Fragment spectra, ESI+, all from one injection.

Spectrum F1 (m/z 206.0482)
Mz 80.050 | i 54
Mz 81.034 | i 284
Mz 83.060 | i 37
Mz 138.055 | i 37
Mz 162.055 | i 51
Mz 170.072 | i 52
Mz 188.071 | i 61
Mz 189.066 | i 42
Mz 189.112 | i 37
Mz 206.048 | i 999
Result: [M+H]+ of C7H11NO4S; a weak lead is 2-(furan-2-ylmethylamino)ethanesulfonic acid, O=S(=O)(O)CCNCc1ccco1 or something close to it. Observed at 106 s.

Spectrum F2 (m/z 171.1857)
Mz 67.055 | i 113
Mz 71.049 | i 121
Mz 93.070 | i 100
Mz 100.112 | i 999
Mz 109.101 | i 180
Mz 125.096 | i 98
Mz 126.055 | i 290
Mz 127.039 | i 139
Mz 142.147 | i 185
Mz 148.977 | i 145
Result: Ion C10H23N2+, likely [M+H]+ of C10H22N2; structure open. Observed at 128 s.
Peak formulas, by exact mass: 100.112 = C6H14N+ loss of C4H9N; 93.070 = C7H9+ loss of C3H14N2; 67.055 = C5H7+

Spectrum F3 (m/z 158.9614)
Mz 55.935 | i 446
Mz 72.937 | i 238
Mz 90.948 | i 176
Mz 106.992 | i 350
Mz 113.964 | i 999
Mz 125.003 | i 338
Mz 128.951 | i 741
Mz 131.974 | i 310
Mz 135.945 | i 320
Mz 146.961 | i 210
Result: Reads as inorganic or metal-containing ion. Observed at 131 s.

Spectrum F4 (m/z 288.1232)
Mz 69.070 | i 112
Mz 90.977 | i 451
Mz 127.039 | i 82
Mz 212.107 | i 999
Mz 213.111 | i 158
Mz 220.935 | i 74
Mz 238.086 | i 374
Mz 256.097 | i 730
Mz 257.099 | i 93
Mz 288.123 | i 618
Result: Ion C16H18NO4+, likely [M+H]+ of C16H17NO4; structure open. Observed at 108 s.
Peak formulas, by exact mass: 288.123 = precursor; 256.097 = C15H14NO3+ loss of CH4O; 238.086 = C15H12NO2+ loss of CH6O2; 212.107 = C14H14NO+ loss of C2H4O3; 127.039 = C6H7O3+; 69.070 = C5H9+
Structure candidates for C16H17NO4 [M+H]+, most likely first: COC1C=CC2=CC(=O)N3CCC4=C(CC(=O)OC4)C23C1 (12%); something else (88%)

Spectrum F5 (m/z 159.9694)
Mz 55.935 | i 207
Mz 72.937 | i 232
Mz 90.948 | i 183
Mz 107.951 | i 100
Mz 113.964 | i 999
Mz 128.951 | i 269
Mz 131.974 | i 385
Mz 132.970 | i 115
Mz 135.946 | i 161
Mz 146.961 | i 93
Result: Reads as inorganic or metal-containing ion. Observed at 119 s.

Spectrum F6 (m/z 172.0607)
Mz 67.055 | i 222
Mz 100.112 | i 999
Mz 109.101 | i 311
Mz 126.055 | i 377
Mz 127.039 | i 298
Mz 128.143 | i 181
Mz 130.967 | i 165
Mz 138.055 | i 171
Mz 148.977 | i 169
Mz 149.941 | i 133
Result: Ion formula C7H10NO4+; adduct and structure open. A better scan would help confirm this. Much of the strong signal is not assigned to this ion. Observed at 102 s.

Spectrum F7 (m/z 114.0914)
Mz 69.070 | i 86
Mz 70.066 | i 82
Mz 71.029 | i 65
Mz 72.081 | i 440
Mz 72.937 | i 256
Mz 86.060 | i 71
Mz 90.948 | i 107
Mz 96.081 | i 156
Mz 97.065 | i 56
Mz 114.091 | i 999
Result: Ion C6H12NO+, likely [M+H]+ of C6H11NO; structure open. Observed at 130 s.
Peak formulas, by exact mass: 114.091 = precursor; 97.065 = C6H9O+ loss of NH3; 96.081 = C6H10N+ loss of H2O; 86.060 = C4H8NO+ loss of C2H4; 72.081 = C4H10N+ loss of C2H2O; 70.066 = C4H8N+ loss of C2H4O; 69.070 = C5H9+ loss of CH3NO
Structure candidates for C6H11NO [M+H]+, most likely first: Caprolactam, OC1=NCCCCC1 (13%); 3-iminohexan-2-one, CCCC(=N)C(C)=O (5%); something else (82%)

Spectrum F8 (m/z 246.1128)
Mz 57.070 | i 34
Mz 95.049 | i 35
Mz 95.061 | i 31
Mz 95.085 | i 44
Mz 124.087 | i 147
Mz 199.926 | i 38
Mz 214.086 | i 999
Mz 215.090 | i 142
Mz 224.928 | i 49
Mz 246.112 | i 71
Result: Ion formula probably C14H16NO3+. Observed at 116 s.
Peak formulas, by exact mass: 246.112 = precursor; 214.086 = C13H12NO2+ loss of CH4O; 95.085 = C7H11+

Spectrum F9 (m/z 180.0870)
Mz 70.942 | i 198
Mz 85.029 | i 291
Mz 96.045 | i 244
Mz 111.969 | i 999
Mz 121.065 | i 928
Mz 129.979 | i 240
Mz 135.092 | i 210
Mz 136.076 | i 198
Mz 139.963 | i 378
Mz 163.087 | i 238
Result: Ion formula C6H14NO5+; adduct and structure open. A better scan would help confirm this. Much of the strong signal is not assigned to this ion. Observed at 115 s.

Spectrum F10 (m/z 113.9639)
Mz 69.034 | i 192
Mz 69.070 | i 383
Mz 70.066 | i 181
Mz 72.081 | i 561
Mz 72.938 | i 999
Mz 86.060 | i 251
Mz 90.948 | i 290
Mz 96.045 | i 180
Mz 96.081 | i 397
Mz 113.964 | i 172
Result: Likely iron adduct ion: FeC2H4NO+. A better scan would help confirm this. Observed at 112 s.

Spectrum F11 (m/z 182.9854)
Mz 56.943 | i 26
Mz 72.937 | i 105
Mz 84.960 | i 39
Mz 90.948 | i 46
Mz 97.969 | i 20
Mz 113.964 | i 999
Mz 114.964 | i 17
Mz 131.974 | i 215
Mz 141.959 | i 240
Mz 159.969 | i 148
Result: Reads as inorganic or metal-containing ion. Observed at 101 s.

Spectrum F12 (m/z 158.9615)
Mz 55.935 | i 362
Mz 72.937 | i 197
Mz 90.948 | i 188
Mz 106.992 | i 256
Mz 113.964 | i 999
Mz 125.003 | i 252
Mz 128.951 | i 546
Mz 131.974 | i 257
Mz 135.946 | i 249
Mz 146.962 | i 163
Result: Reads as inorganic or metal-containing ion. Observed at 98 s.

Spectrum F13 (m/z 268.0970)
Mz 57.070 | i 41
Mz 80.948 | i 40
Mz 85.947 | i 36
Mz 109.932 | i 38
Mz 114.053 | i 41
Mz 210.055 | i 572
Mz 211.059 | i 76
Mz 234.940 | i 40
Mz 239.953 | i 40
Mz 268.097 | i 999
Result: Ion formula probably C16H14NO3+. A better scan would help confirm this. Observed at 127 s.
Peak formulas, by exact mass: 268.097 = precursor; 210.055 = C13H8NO2+ loss of C3H6O

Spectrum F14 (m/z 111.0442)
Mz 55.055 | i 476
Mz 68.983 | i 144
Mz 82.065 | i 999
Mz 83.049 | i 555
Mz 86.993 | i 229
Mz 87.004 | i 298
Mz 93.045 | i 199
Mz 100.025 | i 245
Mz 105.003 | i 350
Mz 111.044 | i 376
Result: Ion C6H7O2+, likely [M+H]+ of C6H6O2; structure open. Observed at 101 s.

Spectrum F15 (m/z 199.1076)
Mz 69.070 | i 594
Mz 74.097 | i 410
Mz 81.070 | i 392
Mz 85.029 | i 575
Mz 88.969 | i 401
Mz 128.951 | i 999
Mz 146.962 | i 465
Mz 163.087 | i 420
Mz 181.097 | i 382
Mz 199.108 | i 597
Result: Ion formula probably C9H15N2O3+. A better scan would help confirm this. Observed at 110 s.

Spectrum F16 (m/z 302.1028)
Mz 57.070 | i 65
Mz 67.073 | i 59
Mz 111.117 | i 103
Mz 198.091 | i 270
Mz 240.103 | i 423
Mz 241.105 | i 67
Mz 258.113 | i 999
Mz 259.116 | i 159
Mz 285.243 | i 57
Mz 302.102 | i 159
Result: Neutral losses: CO2 to 258.113. Formula candidates: C16H16NO5+, score 0.88. The first would be C16H15NO5 as [M+H]+. Under C16H16NO5+: fragment formulas: 258.113 C15H16NO3+, 240.103 C15H14NO2+, 198.091 C13H12NO+, 57.070 C4H9+. Observed at 100 s.

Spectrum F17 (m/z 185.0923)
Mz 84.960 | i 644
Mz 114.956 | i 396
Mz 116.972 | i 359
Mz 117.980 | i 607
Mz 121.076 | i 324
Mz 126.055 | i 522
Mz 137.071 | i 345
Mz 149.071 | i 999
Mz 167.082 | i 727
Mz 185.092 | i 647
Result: Ion formula C8H13N2O3+; adduct and structure open. Observed at 105 s.

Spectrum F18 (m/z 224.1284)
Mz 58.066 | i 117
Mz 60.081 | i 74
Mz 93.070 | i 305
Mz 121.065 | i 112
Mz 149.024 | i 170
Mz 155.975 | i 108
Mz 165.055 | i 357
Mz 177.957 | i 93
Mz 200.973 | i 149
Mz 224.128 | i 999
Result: Ion formula probably C12H18NO3+. Observed at 125 s.
Peak formulas, by exact mass: 224.128 = precursor; 165.055 = C9H9O3+ loss of C3H9N; 121.065 = C8H9O+; 93.070 = C7H9+; 60.081 = C3H10N+; 58.066 = C3H8N+

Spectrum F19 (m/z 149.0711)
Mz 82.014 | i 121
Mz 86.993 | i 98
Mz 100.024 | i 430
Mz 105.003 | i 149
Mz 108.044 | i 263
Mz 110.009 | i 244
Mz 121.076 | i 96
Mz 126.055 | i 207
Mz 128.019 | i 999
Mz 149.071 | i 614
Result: Ion formula probably C8H9N2O+. A better scan would help confirm this. Much of the strong signal is not assigned to this ion. Observed at 126 s.

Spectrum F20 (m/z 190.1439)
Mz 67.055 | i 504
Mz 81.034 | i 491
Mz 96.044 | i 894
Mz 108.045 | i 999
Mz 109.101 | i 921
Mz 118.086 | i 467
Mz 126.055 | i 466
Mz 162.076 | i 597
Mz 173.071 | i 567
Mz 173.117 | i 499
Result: Ion formula C9H20NO3+; adduct and structure open. Observed at 89 s.
Peak formulas, by exact mass: 173.117 = C9H17O3+ loss of NH3; 109.101 = C8H13+ loss of CH7NO3; 81.034 = C5H5O+; 67.055 = C5H7+

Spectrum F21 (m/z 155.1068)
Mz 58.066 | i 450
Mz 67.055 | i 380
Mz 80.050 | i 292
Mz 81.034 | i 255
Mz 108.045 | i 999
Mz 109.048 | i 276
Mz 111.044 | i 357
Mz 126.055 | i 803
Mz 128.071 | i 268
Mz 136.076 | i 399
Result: Ion C9H15O2+, likely [M+H]+ of C9H14O2; structure open. Much of the strong signal is not assigned to this ion. Observed at 106 s.

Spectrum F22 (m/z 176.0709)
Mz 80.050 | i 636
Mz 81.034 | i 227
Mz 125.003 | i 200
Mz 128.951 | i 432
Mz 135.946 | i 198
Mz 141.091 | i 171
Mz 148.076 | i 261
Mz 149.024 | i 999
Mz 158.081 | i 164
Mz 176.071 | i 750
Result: Ion formula C10H10NO2+; adduct and structure open. A better scan would help confirm this. Observed at 106 s.

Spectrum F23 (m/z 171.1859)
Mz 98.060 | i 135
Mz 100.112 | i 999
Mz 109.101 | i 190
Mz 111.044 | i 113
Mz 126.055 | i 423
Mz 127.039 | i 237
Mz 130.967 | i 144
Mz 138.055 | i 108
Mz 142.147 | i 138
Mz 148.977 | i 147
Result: Ion C10H23N2+, likely [M+H]+ of C10H22N2; structure open. Much of the strong signal is not assigned to this ion. Observed at 107 s.

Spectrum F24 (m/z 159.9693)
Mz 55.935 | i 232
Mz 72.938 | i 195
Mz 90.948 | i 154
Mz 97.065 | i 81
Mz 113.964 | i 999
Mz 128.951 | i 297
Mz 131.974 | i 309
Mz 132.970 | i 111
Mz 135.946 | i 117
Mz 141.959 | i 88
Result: Reads as inorganic or metal-containing ion. Observed at 88 s.

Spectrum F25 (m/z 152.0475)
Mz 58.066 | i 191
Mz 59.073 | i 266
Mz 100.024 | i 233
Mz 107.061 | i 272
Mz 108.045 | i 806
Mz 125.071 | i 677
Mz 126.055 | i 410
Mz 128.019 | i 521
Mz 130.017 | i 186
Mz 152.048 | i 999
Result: By mass alone: 108.045 C6H6NO+, 58.066 C3H8N+. Observed at 97 s.

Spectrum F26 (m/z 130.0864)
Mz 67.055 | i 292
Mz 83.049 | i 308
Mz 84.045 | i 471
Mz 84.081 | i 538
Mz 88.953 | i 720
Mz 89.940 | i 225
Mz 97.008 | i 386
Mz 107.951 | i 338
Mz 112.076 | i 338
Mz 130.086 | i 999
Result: Ion C6H12NO2+, likely [M+H]+ of C6H11NO2; structure open. Observed at 93 s.
Peak formulas, by exact mass: 130.086 = precursor; 112.076 = C6H10NO+ loss of H2O; 84.081 = C5H10N+ loss of CH2O2; 84.045 = C4H6NO+ loss of C2H6O; 83.049 = C5H7O+ loss of CH5NO; 67.055 = C5H7+ loss of CH5NO2

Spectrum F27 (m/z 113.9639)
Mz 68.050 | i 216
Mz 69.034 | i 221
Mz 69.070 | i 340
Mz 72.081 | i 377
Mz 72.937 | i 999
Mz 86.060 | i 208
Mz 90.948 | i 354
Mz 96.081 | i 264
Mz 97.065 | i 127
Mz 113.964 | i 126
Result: Likely iron adduct ion: FeC2H4NO+. A better scan would help confirm this. Observed at 88 s.

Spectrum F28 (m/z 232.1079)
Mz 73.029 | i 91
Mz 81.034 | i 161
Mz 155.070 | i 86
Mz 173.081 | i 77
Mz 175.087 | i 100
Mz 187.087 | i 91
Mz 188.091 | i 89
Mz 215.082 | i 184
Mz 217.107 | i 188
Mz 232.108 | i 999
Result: Ion formula C12H14N3O2+; adduct and structure open. A better scan would help confirm this. Observed at 127 s.
Peak formulas, by exact mass: 232.108 = precursor; 215.082 = C12H11N2O2+ loss of NH3; 187.087 = C11H11N2O+ loss of CH3NO; 175.087 = C10H11N2O+ loss of C2H3NO; 81.034 = C5H5O+; 73.029 = C3H5O2+

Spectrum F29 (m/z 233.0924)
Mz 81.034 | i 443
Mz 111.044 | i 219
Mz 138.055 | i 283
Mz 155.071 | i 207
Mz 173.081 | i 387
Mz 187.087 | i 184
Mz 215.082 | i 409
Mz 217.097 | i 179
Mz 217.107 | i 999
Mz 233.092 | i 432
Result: Ion formula C12H13N2O3+; adduct and structure open. Observed at 104 s.
Peak formulas, by exact mass: 233.092 = precursor; 215.082 = C12H11N2O2+ loss of H2O; 187.087 = C11H11N2O+ loss of CH2O2; 155.071 = C8H11O3+ loss of C4H2N2; 138.055 = C7H8NO2+ loss of C5H5NO; 111.044 = C6H7O2+; 81.034 = C5H5O+

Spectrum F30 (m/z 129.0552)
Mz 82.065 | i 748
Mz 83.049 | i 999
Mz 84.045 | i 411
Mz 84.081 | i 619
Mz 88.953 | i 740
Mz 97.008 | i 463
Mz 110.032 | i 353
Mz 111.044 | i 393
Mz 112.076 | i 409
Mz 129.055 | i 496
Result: Neutral losses: H2O to 111.044, CH2O2 to 83.049. By mass alone: 111.044 C6H7O2+, 84.045 C4H6NO+, 83.049 C5H7O+. Observed at 95 s.

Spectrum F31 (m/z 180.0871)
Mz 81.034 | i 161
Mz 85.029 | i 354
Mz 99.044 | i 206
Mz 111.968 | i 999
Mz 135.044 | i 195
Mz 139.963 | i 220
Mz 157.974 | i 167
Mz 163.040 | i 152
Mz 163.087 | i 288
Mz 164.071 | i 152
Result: Ion formula probably C6H14NO5+. Much of the strong signal is not assigned to this ion. Observed at 92 s.

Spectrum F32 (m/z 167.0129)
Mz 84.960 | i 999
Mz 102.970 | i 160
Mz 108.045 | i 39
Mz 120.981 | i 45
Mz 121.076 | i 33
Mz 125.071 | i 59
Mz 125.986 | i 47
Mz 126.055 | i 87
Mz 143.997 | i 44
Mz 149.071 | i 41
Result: Likely calcium adduct ion: CaC5H7N2O2+. Observed at 105 s.

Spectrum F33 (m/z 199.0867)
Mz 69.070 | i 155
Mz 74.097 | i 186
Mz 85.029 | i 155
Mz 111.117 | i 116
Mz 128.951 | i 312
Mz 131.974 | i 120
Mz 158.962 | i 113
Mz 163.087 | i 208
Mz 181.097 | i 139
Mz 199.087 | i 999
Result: Ion formula probably C12H11N2O+. A better scan would help confirm this. Observed at 117 s.

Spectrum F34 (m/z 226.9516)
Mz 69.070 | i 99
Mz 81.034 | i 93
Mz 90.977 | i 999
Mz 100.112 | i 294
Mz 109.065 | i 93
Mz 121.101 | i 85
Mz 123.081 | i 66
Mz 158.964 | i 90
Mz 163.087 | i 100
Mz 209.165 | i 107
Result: Likely salt cluster ion: C3H3O6Na4+. Observed at 128 s.

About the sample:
Instrument: Q Exactive
Study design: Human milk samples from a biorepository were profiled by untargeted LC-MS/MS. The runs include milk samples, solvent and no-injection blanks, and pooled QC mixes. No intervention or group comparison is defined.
Method: pooled QC mix
Run type: pooled QC
Keywords: Human milk, Breastmilk
